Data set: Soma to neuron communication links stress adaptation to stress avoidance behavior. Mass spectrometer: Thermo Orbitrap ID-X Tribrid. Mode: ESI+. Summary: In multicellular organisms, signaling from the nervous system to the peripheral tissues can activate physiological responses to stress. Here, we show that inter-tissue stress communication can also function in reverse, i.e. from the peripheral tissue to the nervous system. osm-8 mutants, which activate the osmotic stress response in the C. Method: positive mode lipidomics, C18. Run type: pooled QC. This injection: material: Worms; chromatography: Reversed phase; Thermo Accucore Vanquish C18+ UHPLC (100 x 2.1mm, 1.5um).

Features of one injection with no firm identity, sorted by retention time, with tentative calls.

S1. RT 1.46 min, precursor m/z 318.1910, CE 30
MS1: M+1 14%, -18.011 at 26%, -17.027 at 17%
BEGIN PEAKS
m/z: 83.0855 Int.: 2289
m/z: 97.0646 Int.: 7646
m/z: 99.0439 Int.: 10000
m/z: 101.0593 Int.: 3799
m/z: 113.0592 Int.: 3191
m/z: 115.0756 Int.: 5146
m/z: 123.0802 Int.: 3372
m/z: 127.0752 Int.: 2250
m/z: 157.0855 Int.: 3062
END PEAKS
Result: Ion formula probably C15H28NO6+. Estimated probability 0.87.
Peak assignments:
- 157.0855 C8H13O3+ loss of C7H15NO3
- 127.0752 C7H11O2+ loss of C8H17NO4
- 123.0802 C8H11O+ loss of C7H17NO5
- 115.0756 C6H11O2+
- 113.0592 C6H9O2+
- 101.0593 C5H9O2+
- 99.0439 C5H7O2+
- 97.0646 C6H9O+
- 83.0855 C6H11+

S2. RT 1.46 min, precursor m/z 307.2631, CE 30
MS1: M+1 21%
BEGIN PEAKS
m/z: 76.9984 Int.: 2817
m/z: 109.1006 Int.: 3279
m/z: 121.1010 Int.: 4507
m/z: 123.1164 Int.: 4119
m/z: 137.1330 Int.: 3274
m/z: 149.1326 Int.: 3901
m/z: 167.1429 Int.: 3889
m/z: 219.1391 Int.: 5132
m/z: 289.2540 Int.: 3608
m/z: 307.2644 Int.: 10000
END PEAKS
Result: Ion formula C20H35O2+; adduct and structure open. Estimated probability 0.99.
Peak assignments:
- 307.2644 C20H35O2+ precursor
- 167.1429 C11H19O+ loss of C9H16O
- 149.1326 C11H17+ loss of C9H18O2
- 137.1330 C10H17+ loss of C10H18O2
- 123.1164 C9H15+ loss of C11H20O2
- 121.1010 C9H13+ loss of C11H22O2
- 109.1006 C8H13+ loss of C12H22O2
Structure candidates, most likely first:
- Incensole, CC1=CCC2(C(C)C)CCC(C)(O2)C(O)CCC(C)=CCC1 as [M+H]+, p=10%
- 7-Labdene-13,14,15-triol, CC1=CCC2C(C)(C)CCCC2(C)C1CCC(C)(O)C(O)CO as [M+H-H2O]+, p=5%
- C=C1CCC2C(C)(C)CCCC2(C)C1CCC(C)CC(=O)O as [M+H]+, p=4%
- something else, p=81%

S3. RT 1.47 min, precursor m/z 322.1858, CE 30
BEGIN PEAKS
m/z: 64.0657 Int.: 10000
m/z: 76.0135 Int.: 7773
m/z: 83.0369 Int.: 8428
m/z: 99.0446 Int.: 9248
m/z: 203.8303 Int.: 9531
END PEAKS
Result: Ion formula probably C14H28NO7+. Another ion of the same compound would help confirm this. Some main peaks are unassigned, so the spectrum may be mixed. The spectrum may be mixed.

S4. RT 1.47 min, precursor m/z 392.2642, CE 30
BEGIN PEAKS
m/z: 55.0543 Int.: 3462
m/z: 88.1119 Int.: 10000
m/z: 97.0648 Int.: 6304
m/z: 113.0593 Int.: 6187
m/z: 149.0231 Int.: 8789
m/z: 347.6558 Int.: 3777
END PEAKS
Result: Ion formula probably C19H38NO7+. Another ion of the same compound would help confirm this. Estimated probability 0.80. The spectrum may be mixed.
Peak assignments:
- 149.0231 C8H5O3+
- 113.0593 C6H9O2+
- 97.0648 C6H9O+
- 88.1119 C5H14N+
- 55.0543 C4H7+

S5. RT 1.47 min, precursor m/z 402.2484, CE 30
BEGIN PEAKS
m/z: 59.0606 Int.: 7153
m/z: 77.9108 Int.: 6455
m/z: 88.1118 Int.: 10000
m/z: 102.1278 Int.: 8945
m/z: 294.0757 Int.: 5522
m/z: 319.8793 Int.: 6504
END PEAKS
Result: Ion formula probably C20H36NO7+. Another ion of the same compound would help confirm this. Some main peaks are unassigned, so the spectrum may be mixed. The spectrum may be mixed.

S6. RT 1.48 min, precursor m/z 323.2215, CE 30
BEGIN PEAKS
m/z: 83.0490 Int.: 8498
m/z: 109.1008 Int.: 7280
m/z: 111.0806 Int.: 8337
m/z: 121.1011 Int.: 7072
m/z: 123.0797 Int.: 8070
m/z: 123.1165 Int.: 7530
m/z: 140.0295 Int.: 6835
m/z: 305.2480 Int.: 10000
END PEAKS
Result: Ion formula C19H31O4+; adduct and structure open. Estimated probability 0.99. The spectrum may be mixed.
Peak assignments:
- 123.1165 C9H15+
- 123.0797 C8H11O+
- 121.1011 C9H13+
- 111.0806 C7H11O+
- 109.1008 C8H13+
- 83.0490 C5H7O+

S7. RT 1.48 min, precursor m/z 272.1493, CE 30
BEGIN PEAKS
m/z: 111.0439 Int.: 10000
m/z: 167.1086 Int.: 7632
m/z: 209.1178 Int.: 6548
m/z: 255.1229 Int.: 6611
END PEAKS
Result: Ion formula probably C13H22NO5+. Estimated probability 0.83. The spectrum may be mixed.
Peak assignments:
- 255.1229 C13H19O5+ loss of NH3
- 111.0439 C6H7O2+ loss of C7H15NO3

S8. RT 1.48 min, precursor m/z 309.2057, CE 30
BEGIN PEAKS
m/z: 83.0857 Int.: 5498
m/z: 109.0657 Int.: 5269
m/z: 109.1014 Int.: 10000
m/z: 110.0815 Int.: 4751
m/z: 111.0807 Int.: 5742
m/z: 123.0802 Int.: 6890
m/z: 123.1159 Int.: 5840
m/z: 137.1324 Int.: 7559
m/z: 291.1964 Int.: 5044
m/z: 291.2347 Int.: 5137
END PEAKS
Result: Ion formula probably C18H29O4+. Estimated probability 0.83. The spectrum may be mixed.
Peak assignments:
- 137.1324 C10H17+ loss of C8H12O4
- 123.1159 C9H15+ loss of C9H14O4
- 123.0802 C8H11O+ loss of C10H18O3
- 111.0807 C7H11O+ loss of C11H18O3
- 109.1014 C8H13+
- 83.0857 C6H11+

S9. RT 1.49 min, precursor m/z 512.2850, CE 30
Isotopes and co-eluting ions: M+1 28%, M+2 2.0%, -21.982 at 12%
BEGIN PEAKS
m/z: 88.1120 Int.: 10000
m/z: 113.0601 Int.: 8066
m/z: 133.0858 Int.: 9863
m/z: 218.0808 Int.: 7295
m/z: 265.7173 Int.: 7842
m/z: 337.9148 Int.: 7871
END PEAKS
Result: Ion formula probably C26H42NO9+. This scan alone may not settle the call. Estimated probability 0.80.
Peak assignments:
- 218.0808 C12H12NO3+
- 133.0858 C6H13O3+
- 113.0601 C6H9O2+

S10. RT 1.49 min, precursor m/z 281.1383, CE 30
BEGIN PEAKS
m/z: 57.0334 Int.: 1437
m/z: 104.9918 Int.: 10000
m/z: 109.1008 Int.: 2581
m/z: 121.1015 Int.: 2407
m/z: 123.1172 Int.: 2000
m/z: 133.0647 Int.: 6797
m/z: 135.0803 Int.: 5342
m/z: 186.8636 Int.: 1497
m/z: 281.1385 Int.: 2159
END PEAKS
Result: Ion formula probably C15H21O5+. Estimated probability 0.54. The spectrum may be mixed.
Peak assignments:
- 281.1385 C15H21O5+ precursor
- 135.0803 C9H11O+ loss of C6H10O4
- 133.0647 C9H9O+ loss of C6H12O4
- 123.1172 C9H15+ loss of C6H6O5
- 121.1015 C9H13+ loss of C6H8O5
- 109.1008 C8H13+ loss of C7H8O5
- 57.0334 C3H5O+

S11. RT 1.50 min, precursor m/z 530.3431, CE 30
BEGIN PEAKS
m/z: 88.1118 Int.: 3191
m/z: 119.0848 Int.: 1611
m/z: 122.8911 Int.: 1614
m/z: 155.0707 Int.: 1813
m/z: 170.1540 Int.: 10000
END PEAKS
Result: Low-mass fragments fit 170.1540 C10H20NO+, 88.1118 C5H14N+. The spectrum may be mixed.

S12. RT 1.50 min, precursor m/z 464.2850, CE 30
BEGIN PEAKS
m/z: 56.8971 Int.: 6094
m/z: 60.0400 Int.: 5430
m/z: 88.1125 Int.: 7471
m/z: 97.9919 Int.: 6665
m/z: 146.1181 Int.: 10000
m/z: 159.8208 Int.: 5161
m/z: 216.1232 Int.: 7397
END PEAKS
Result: Ion formula probably C22H42NO9+. Another ion of the same compound would help confirm this. Estimated probability 0.69. The spectrum may be mixed.
Peak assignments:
- 216.1232 C10H18NO4+
- 146.1181 C7H16NO2+
- 88.1125 C5H14N+

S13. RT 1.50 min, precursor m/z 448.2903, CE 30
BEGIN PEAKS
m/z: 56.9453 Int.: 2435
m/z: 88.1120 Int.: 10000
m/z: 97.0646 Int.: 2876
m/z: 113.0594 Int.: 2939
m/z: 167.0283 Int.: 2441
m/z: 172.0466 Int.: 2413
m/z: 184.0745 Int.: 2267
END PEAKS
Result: Low-mass fragments fit 113.0594 C6H9O2+, 97.0646 C6H9O+, 88.1120 C5H14N+. The spectrum may be mixed.

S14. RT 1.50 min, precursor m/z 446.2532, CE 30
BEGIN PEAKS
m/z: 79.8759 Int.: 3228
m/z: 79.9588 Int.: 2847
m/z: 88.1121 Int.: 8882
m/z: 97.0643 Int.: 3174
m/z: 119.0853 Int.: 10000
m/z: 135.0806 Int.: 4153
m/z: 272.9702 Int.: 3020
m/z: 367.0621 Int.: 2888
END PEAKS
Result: Ion formula probably C25H36NO6+. Another ion of the same compound would help confirm this. Estimated probability 0.87. The spectrum may be mixed.
Peak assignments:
- 135.0806 C9H11O+
- 119.0853 C9H11+
- 97.0643 C6H9O+
- 88.1121 C5H14N+

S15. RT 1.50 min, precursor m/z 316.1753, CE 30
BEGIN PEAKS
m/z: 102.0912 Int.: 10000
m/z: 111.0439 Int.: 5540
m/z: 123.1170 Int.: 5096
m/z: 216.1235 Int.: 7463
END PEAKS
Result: Ion formula probably C15H26NO6+. Estimated probability 0.81. The spectrum may be mixed.
Peak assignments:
- 216.1235 C10H18NO4+ loss of C5H8O2
- 123.1170 C9H15+ loss of C6H11NO6
- 111.0439 C6H7O2+
- 102.0912 C5H12NO+

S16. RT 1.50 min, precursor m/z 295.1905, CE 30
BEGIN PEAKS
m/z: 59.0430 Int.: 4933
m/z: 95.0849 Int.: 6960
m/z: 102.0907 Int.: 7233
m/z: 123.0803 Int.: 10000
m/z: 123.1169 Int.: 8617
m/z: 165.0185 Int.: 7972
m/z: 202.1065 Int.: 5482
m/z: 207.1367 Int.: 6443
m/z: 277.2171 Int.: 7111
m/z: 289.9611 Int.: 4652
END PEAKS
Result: Ion formula probably C17H27O4+. This scan alone may not settle the call. The spectrum may be mixed.

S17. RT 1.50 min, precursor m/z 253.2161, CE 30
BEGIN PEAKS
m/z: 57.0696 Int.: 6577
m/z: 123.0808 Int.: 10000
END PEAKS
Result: Ion formula probably C16H29O2+. This scan alone may not settle the call. Estimated probability 0.84. The spectrum may be mixed.
Peak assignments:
- 123.0808 C8H11O+ loss of C8H18O
- 57.0696 C4H9+ loss of C12H20O2
Structure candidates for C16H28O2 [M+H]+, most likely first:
- CC(=O)OCC(C)CCC1C2CCC(C2)C1(C)C, p=7%
- Plakilactone A, CCCCC(CC)CC1(CC)C=C(CC)C(=O)O1, p=5%
- CC(=O)OCCC(C)CC1C2CCC(C2)C1(C)C, p=3%
- something else, p=85%

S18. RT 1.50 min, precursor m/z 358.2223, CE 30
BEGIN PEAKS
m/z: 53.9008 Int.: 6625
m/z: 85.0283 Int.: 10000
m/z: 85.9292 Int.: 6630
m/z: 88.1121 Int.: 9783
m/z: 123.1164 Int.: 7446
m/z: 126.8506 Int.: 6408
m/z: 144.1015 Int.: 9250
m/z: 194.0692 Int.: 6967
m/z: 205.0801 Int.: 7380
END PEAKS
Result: Ion formula probably C18H32NO6+. This scan alone may not settle the call. Estimated probability 0.83. The spectrum may be mixed.
Peak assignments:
- 144.1015 C7H14NO2+
- 123.1164 C9H15+
- 88.1121 C5H14N+
- 85.0283 C4H5O2+

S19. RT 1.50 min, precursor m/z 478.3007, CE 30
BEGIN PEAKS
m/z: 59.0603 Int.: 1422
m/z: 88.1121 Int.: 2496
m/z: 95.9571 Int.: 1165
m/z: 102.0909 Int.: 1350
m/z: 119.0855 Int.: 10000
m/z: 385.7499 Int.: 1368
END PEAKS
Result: Low-mass fragments fit 119.0855 C9H11+, 102.0909 C5H12NO+, 88.1121 C5H14N+, 59.0603 C2H7N2+. The spectrum may be mixed.

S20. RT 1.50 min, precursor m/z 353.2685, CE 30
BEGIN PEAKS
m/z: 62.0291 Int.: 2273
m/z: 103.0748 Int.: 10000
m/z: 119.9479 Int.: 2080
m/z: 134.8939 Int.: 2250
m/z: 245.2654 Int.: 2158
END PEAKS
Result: Ion formula probably C21H37O4+. Estimated probability 0.55. The spectrum may be mixed.
Peak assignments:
- 103.0748 C5H11O2+
Structure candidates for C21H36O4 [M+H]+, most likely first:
- CC(C)(C)CC(C)(C)c1ccc(OCCOCCCOCCO)cc1 (in silico), p=7%
- COCCOCCOCCOc1ccc(C(C)(C)CC(C)(C)C)cc1, p=3%
- something else, p=90%

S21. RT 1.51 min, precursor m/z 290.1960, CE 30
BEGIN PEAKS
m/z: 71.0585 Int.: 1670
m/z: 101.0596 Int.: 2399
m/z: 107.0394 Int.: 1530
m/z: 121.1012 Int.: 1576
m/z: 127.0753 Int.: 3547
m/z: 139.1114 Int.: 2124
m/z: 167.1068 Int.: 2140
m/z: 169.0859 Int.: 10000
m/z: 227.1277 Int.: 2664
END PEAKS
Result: Ion formula probably C14H28NO5+. The spectrum may be mixed.

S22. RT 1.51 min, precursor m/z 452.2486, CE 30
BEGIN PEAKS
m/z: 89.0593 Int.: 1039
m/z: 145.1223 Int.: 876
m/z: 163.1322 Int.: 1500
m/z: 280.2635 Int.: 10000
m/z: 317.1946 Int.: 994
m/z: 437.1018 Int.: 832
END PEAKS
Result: Ranked ion formulas (unconfirmed): C20H38NO10+ (score 0.91, explains 89%). Assuming C20H38NO10+: fragments: 317.1946 C16H29O6+, 163.1322 C8H19O3+, 145.1223 C8H17O2+, 89.0593 C4H9O2+. The spectrum may be mixed.

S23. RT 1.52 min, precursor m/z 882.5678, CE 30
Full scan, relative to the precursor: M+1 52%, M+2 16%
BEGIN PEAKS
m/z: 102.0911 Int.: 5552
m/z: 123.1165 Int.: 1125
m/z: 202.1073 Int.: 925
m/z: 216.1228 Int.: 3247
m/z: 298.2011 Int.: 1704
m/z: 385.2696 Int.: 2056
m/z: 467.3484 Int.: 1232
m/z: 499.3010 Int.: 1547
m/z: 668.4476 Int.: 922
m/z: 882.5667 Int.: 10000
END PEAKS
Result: Low-mass fragments fit 123.1165 C9H15+, 102.0911 C5H12NO+.

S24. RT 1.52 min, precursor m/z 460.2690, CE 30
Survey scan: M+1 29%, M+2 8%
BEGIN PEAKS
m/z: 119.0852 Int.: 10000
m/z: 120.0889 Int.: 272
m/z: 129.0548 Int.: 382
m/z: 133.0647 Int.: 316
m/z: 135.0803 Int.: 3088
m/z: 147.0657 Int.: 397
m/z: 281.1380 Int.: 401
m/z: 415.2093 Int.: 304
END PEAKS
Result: Ion formula probably C26H38NO6+. This scan alone may not settle the call. Estimated probability 0.71.
Peak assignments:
- 281.1380 C15H21O5+ loss of C11H17NO
- 135.0803 C9H11O+
- 119.0852 C9H11+

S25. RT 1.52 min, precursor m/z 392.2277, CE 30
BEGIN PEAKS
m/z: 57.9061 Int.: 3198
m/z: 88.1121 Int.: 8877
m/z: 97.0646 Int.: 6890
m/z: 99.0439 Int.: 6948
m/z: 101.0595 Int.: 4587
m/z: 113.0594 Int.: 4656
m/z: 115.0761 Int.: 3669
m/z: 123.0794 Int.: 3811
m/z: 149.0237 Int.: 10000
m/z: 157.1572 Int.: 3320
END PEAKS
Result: Ion formula probably C18H34NO8+. Estimated probability 0.69. The spectrum may be mixed.
Peak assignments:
- 149.0237 C8H5O3+
- 123.0794 C8H11O+
- 115.0761 C6H11O2+
- 113.0594 C6H9O2+
- 101.0595 C5H9O2+
- 99.0439 C5H7O2+
- 97.0646 C6H9O+
- 88.1121 C5H14N+

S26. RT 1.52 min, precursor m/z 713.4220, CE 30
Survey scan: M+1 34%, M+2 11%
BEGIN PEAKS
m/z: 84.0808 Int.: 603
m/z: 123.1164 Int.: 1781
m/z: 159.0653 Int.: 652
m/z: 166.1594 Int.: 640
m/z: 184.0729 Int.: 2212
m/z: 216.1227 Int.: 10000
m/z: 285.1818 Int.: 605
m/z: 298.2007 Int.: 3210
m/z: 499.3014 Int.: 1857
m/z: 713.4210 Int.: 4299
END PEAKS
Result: Low-mass fragments fit 159.0653 C7H11O4+, 123.1164 C9H15+, 84.0808 C5H10N+.

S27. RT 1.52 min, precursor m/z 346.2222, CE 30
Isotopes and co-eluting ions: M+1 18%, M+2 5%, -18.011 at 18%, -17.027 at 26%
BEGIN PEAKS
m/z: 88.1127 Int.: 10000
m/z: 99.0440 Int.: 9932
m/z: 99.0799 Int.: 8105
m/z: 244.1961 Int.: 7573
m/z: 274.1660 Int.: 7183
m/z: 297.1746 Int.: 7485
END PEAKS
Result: Ion formula probably C17H32NO6+. Estimated probability 0.59.
Peak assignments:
- 99.0799 C6H11O+
- 99.0440 C5H7O2+
- 88.1127 C5H14N+

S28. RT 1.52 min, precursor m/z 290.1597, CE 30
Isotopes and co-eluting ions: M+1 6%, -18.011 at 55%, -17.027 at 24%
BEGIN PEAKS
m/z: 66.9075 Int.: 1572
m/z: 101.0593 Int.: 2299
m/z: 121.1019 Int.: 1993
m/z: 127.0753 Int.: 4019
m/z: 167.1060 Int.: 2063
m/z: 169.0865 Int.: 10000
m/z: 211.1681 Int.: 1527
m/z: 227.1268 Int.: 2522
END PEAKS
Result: Likely formula C13H20O6 ([M+NH4]+, ion C13H24NO6+). Estimated probability 0.83.
Peak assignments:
- 227.1268 C12H19O4+ loss of CH5NO2
- 169.0865 C9H13O3+ loss of C4H11NO3
- 167.1060 C10H15O2+ loss of C3H9NO4
- 127.0753 C7H11O2+ loss of C6H13NO4
- 121.1019 C9H13+ loss of C4H11NO6
- 101.0593 C5H9O2+ loss of C8H15NO4

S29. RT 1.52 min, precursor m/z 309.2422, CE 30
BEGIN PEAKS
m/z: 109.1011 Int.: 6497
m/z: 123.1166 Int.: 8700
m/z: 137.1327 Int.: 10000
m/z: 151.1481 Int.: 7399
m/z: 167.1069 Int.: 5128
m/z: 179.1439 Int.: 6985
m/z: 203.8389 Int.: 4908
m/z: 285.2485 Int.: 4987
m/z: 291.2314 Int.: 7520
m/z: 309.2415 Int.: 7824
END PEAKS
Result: Ion formula probably C19H33O3+. Possibly formed in the source. Estimated probability 0.87. The spectrum may be mixed.
Peak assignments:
- 309.2415 C19H33O3+ precursor
- 291.2314 C19H31O2+ loss of H2O
- 167.1069 C10H15O2+ loss of C9H18O
- 151.1481 C11H19+ loss of C8H14O3
- 137.1327 C10H17+ loss of C9H16O3
- 123.1166 C9H15+ loss of C10H18O3
- 109.1011 C8H13+

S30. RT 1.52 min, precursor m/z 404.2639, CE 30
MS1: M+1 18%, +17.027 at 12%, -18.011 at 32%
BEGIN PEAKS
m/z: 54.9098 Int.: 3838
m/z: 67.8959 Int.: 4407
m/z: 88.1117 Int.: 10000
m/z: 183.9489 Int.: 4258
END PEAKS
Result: Ion formula probably C20H38NO7+. This scan alone may not settle the call. Some main peaks are unassigned, so the spectrum may be mixed.
